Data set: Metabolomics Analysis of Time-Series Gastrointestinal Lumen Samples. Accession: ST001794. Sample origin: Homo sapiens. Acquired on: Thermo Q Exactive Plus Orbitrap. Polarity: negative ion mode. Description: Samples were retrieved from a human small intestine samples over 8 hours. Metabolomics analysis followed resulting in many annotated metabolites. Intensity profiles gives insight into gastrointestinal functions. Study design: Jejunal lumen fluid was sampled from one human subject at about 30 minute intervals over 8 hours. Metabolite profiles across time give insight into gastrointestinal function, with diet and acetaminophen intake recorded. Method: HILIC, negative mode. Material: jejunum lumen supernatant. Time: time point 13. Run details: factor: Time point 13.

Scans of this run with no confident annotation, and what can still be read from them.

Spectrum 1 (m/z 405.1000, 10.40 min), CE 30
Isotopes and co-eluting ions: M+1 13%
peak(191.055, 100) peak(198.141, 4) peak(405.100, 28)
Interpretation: Tentative composition C14H22NaO12-. This ion alone may not settle the call. (p = 0.81)

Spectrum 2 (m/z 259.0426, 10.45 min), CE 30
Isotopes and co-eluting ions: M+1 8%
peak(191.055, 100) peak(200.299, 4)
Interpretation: Tentatively Quinic acid, O=C(O)C1(O)CC(O)C(O)C(O)C1 (C7H12O6, [M-H+HCOONa]-). Likely class: Organooxygen compounds. This ion alone may not settle the call. (p = 0.66)

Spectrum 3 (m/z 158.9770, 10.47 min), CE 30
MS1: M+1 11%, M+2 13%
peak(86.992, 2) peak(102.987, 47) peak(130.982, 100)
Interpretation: Reads as magnesium adduct ion (MgC3H3O6-). (p = 0.86)
